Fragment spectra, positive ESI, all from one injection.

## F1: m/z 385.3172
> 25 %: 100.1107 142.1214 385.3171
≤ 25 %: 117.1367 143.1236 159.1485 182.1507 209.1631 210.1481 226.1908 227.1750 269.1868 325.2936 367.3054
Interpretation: Tentative formulas, best first: C20H41N4O3+ 0.72. The first would be C20H40N4O3 as [M+H]+. If C20H41N4O3+: fragment formulas: 325.2936 C18H37N4O+, 209.1631 C12H21N2O+, 159.1485 C8H19N2O+, 142.1214 C8H16NO+, 117.1367 C6H17N2+, 100.1107 C6H14N+. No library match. Retention time: 3.0 min.

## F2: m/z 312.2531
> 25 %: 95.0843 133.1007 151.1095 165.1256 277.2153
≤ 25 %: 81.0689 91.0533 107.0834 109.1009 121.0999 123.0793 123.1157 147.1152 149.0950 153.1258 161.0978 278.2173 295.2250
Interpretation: Tentative composition C18H34NO3+. Retention time: 5.5 min.
Peak formulas, by exact mass: 295.2250 C18H31O3+ (loss of NH3); 165.1256 C11H17O+ (loss of C7H17NO2); 153.1258 C10H17O+ (loss of C8H17NO2); 151.1095 C10H15O+ (loss of C8H19NO2); 149.0950 C10H13O+ (loss of C8H21NO2); 147.1152 C11H15+ (loss of C7H19NO3); 133.1007 C10H13+ (loss of C8H21NO3); 123.1157 C9H15+ (loss of C9H19NO3); 123.0793 C8H11O+ (loss of C10H23NO2); 121.0999 C9H13+ (loss of C9H21NO3); 109.1009 C8H13+; 95.0843 C7H11+; 91.0533 C7H7+; 81.0689 C6H9+

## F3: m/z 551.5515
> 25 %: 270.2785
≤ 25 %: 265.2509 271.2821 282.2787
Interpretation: Composition C35H71N2O2+; not identified further. A better scan would help confirm this. Retention time: 8.2 min.

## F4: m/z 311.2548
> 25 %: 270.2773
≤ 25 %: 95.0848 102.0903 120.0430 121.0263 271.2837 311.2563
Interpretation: Fragments with one fitting formula: 102.0903 C5H12NO+, 95.0848 C7H11+. Formula: undetermined. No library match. Retention time: 8.3 min.

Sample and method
Source given for the study: Marine Sediment
MS platform: impact
Extract: 50% methanol
Method: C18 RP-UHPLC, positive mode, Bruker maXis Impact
Material: marine reef sediment
Project: SEED Sediment Samples Dec 2018
